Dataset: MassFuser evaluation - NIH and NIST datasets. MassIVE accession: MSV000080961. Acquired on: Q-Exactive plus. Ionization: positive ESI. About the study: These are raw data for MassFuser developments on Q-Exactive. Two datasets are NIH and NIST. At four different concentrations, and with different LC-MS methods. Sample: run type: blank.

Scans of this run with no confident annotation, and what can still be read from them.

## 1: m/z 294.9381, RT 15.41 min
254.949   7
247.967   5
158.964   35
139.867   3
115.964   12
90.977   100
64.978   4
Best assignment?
Reads as inorganic or metal-containing ion.

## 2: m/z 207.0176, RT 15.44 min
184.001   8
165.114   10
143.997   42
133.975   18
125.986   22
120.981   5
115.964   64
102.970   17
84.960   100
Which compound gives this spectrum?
Reads as inorganic or metal-containing ion.

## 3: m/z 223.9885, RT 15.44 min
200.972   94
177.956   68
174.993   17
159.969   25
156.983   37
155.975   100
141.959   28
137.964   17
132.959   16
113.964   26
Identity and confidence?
Reads as inorganic or metal-containing ion.

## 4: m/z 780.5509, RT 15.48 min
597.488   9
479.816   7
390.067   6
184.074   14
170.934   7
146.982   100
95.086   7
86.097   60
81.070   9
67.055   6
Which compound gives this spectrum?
Tentative composition C42H80NNaO8P+. Likely class: Glycerophospholipids.
Assigned peaks: m/z 170.934 CO8P+; m/z 146.982 C2H5NaO4P+; m/z 95.086 C7H11+; m/z 86.097 C5H12N+; m/z 81.070 C6H9+; m/z 67.055 C5H7+

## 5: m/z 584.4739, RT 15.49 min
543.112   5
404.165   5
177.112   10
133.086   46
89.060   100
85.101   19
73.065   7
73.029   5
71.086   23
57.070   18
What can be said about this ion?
[M+NH4]+ of C30H62O9; a weak lead is CCCCCCCCCCCCCCOCCOCCOCCOCCOCCOCCOCCOCCO or something close to it. Likely class: Organooxygen compounds.
Candidates for C30H62O9 [M+NH4]+, with the chance of each: CCCCCCCCCCCCCCOCCOCCOCCOCCOCCOCCOCCOCCO: 0.59; none of these: 0.41
Assigned peaks: m/z 177.112 C8H17O4+; m/z 133.086 C6H13O3+; m/z 89.060 C4H9O2+; m/z 85.101 C6H13+; m/z 73.065 C4H9O+; m/z 73.029 C3H5O2+; m/z 71.086 C5H11+; m/z 57.070 C4H9+

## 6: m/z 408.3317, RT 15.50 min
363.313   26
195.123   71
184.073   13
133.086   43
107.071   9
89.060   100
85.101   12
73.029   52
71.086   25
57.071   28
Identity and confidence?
[M+NH4]+ of C21H42O6; a weak lead is 2-[2-[2-(2-dodecoxyethoxy)ethoxy]ethoxy]ethyl formate, CCCCCCCCCCCCOCCOCCOCCOCCOC=O or something close to it.
Candidates for C21H42O6 [M+NH4]+, with the chance of each: 2-[2-[2-(2-dodecoxyethoxy)ethoxy]ethoxy]ethyl formate, CCCCCCCCCCCCOCCOCCOCCOCCOC=O: 0.69; none of these: 0.31
Assigned peaks: m/z 363.313 C20H43O5+ loss of CH3NO; m/z 195.123 C8H19O5+; m/z 107.071 C4H11O3+; m/z 85.101 C6H13+; m/z 73.029 C3H5O2+; m/z 71.086 C5H11+; m/z 57.071 C4H9+

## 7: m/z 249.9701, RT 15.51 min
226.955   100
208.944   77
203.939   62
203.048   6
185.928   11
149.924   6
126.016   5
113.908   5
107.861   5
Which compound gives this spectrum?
Reads as inorganic or metal-containing ion.

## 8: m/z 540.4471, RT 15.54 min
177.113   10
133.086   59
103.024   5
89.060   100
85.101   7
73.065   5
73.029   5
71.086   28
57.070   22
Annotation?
[M+NH4]+ of C28H58O8; a weak lead is CCCCCCCCCCCCCCOCCOCCOCCOCCOCCOCCOCCO or something close to it. Likely class: Organooxygen compounds. This scan alone may not settle the call.
Candidates for C28H58O8 [M+NH4]+, with the chance of each: CCCCCCCCCCCCCCOCCOCCOCCOCCOCCOCCOCCO: 0.56; none of these: 0.44
Assigned peaks: m/z 85.101 C6H13+; m/z 73.065 C4H9O+; m/z 73.029 C3H5O2+; m/z 71.086 C5H11+; m/z 57.070 C4H9+

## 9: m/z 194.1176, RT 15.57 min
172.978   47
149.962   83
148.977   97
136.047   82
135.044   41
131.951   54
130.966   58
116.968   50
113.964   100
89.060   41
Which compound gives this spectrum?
Tentative composition C11H16NO2+. This scan alone may not settle the call. Much of the strong signal is not assigned to this ion.

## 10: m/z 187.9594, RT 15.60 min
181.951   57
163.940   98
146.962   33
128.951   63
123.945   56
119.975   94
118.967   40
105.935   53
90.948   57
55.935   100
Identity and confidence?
Reads as inorganic or metal-containing ion.

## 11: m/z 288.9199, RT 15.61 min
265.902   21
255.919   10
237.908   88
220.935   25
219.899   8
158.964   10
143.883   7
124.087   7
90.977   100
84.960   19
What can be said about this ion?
Reads as inorganic or metal-containing ion.

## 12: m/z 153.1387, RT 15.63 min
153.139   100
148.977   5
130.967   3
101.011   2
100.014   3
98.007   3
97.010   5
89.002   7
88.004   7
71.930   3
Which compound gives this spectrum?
Tentative composition C9H17N2+. Another ion of the same compound would help confirm this.

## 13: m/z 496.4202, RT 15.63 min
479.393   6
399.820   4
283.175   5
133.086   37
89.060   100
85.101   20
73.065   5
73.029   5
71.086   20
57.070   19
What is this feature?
[M+NH4]+ of C26H54O7; a weak lead is 3,6,9,12,15,18-Hexaoxadotriacontan-1-ol, CCCCCCCCCCCCCCOCCOCCOCCOCCOCCOCCO or something close to it.
Candidates for C26H54O7 [M+NH4]+, with the chance of each: 3,6,9,12,15,18-Hexaoxadotriacontan-1-ol, CCCCCCCCCCCCCCOCCOCCOCCOCCOCCOCCO: 0.58; none of these: 0.42
Assigned peaks: m/z 479.393 C26H55O7+ loss of NH3; m/z 283.175 C12H27O7+; m/z 85.101 C6H13+; m/z 73.065 C4H9O+; m/z 73.029 C3H5O2+; m/z 71.086 C5H11+; m/z 57.070 C4H9+

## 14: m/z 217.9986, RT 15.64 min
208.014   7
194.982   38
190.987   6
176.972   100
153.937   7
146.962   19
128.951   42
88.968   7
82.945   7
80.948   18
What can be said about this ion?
Reads as inorganic or metal-containing ion.

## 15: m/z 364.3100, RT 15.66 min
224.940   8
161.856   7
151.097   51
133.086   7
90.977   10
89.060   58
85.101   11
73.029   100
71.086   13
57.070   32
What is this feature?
Likely 2-[2-(2-dodecoxyethoxy)ethoxy]ethyl formate, CCCCCCCCCCCCOCCOCCOCCOC=O or a close isomer (C19H38O5, [M+NH4]+). Likely class: Carboxylic acids and derivatives.
Candidates for C19H38O5 [M+NH4]+, with the chance of each: 2-[2-(2-dodecoxyethoxy)ethoxy]ethyl formate, CCCCCCCCCCCCOCCOCCOCCOC=O: 0.72; none of these: 0.28
Assigned peaks: m/z 151.097 C6H15O4+; m/z 85.101 C6H13+; m/z 73.029 C3H5O2+; m/z 71.086 C5H11+; m/z 57.070 C4H9+
